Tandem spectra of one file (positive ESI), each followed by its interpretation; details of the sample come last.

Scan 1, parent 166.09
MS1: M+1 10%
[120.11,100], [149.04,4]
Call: Ion formula probably C9H12NO2+. This scan alone may not settle the call. Retention time: 896 s. Collision energy 35.

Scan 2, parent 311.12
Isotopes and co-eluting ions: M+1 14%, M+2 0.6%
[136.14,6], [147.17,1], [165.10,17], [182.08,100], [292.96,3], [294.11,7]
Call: [M+H]+ of C14H18N2O6; probably Glutamyltyrosine, NC(CCC(=O)NC(Cc1ccc(O)cc1)C(=O)O)C(=O)O or a near isomer. This scan alone may not settle the call. Retention time: 905 s. Collision energy 35.
Structure candidates for C14H18N2O6 [M+H]+, most likely first: Glutamyltyrosine, NC(CCC(=O)NC(Cc1ccc(O)cc1)C(=O)O)C(=O)O: 28%; alpha-Glutamyl-Tyrosine, NC(CCC(=O)O)C(=O)NC(Cc1ccc(O)cc1)C(=O)O: 5%; something else: 67%

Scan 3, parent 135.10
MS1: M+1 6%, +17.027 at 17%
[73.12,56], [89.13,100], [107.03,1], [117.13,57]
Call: Ion formula probably C6H15O3+. Retention time: 1054 s. Collision energy 35.

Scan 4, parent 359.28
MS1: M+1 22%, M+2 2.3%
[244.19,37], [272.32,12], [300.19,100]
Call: Ion formula probably C21H35N4O+. This scan alone may not settle the call. Retention time: 956 s. Collision energy 35.

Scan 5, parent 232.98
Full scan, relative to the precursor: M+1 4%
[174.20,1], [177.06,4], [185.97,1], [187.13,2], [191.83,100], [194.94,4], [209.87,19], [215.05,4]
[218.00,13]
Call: Reads as inorganic or metal-containing ion. This scan alone may not settle the call. Retention time: 940 s. Collision energy 35.

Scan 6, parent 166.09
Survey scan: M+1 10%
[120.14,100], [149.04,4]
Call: Ion formula probably C9H12NO2+. This scan alone may not settle the call. Retention time: 888 s. Collision energy 35.

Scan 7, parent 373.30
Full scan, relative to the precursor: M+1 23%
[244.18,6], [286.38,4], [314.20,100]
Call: Ion formula probably C22H37N4O+. This scan alone may not settle the call. Retention time: 1044 s. Collision energy 35.

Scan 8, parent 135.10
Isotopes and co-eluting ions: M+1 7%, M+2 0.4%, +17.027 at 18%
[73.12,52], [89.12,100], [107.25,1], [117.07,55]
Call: Ion formula probably C6H15O3+. This scan alone may not settle the call. Retention time: 1057 s. Collision energy 35.

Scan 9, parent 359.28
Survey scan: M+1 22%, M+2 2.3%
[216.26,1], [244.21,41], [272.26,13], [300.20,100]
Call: Ion formula probably C21H35N4O+. This scan alone may not settle the call. Retention time: 958 s. Collision energy 35.

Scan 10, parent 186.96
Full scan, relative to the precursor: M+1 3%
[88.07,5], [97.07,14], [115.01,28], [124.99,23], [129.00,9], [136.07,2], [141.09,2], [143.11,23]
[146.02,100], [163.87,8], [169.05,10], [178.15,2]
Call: Reads as inorganic or metal-containing ion. This scan alone may not settle the call. Retention time: 876 s. Collision energy 35.

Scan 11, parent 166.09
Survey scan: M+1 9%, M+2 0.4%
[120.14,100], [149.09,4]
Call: Ion formula probably C9H12NO2+. This scan alone may not settle the call. Retention time: 902 s. Collision energy 35.

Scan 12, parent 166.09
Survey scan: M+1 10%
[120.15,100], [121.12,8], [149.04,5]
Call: Ion formula probably C9H12NO2+. This scan alone may not settle the call. Retention time: 890 s. Collision energy 35.

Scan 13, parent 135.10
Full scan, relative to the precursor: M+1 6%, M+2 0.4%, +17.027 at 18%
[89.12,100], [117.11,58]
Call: Ion formula probably C6H15O3+. Retention time: 1052 s. Collision energy 35.

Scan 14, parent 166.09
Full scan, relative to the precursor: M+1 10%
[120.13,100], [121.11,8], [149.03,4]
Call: Ion formula probably C9H12NO2+. This scan alone may not settle the call. Retention time: 889 s. Collision energy 35.

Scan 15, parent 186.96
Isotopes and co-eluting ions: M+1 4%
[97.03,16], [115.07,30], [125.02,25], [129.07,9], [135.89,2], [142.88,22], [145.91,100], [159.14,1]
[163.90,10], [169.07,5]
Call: Reads as inorganic or metal-containing ion. This scan alone may not settle the call. Retention time: 991 s. Collision energy 35.

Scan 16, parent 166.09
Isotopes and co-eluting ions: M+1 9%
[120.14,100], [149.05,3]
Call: Ion formula probably C9H12NO2+. This scan alone may not settle the call. Retention time: 886 s. Collision energy 35.

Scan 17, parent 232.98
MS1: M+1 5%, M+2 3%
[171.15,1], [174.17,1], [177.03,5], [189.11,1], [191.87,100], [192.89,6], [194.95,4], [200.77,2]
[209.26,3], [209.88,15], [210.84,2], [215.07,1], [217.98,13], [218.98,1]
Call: Reads as inorganic or metal-containing ion. Retention time: 875 s. Collision energy 35.

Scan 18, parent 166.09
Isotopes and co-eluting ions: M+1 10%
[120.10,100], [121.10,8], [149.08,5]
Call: Ion formula probably C9H12NO2+. This scan alone may not settle the call. Retention time: 892 s. Collision energy 35.

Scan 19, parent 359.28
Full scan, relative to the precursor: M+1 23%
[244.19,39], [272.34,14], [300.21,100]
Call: Ion formula probably C21H35N4O+. This scan alone may not settle the call. Retention time: 964 s. Collision energy 35.

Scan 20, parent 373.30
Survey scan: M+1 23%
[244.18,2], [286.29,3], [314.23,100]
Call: Ion formula probably C22H37N4O+. This scan alone may not settle the call. Retention time: 1038 s. Collision energy 35.

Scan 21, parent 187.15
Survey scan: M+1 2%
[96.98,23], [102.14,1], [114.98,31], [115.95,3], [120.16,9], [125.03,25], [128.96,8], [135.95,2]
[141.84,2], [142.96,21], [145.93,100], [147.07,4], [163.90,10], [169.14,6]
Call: Reads as multiply charged ion. This ion alone may not settle the call. Retention time: 1009 s. Collision energy 35.

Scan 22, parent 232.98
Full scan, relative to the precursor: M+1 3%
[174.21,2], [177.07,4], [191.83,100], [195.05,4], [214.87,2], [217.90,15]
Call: Reads as inorganic or metal-containing ion. This scan alone may not settle the call. Retention time: 968 s. Collision energy 35.

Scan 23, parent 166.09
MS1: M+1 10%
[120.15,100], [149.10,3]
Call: Ion formula probably C9H12NO2+. This scan alone may not settle the call. Retention time: 899 s. Collision energy 35.

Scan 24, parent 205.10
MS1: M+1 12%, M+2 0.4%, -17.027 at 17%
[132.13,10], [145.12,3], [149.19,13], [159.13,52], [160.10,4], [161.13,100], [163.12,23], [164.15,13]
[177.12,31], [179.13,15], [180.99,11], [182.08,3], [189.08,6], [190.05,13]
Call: Ion formula C11H13N2O2+; adduct and structure open. This scan alone may not settle the call. Retention time: 1044 s. Collision energy 35.

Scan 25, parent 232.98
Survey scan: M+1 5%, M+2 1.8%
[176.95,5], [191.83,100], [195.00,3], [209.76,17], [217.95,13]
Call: Reads as inorganic or metal-containing ion. Retention time: 1010 s. Collision energy 35.

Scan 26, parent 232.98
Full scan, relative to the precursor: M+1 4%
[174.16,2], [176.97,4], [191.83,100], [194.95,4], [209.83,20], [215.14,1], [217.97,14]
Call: Reads as inorganic or metal-containing ion. This scan alone may not settle the call. Retention time: 990 s. Collision energy 35.

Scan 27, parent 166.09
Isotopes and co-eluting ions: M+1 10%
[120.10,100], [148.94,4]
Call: Ion formula probably C9H12NO2+. This scan alone may not settle the call. Retention time: 894 s. Collision energy 35.

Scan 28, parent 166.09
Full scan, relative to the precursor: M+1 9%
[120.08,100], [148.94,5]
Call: Ion formula probably C9H12NO2+. This scan alone may not settle the call. Retention time: 897 s. Collision energy 35.

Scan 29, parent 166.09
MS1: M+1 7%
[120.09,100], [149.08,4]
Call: Ion formula probably C9H12NO2+. This scan alone may not settle the call. Retention time: 883 s. Collision energy 35.

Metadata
Listed for the study as a whole: Physcomitrium patens, blank sample
Mass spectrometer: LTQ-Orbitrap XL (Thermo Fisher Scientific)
Sample metadata: organism: Physcomitrium patens; strain: Gransden; tissue: gametophore; treatment: control
Project: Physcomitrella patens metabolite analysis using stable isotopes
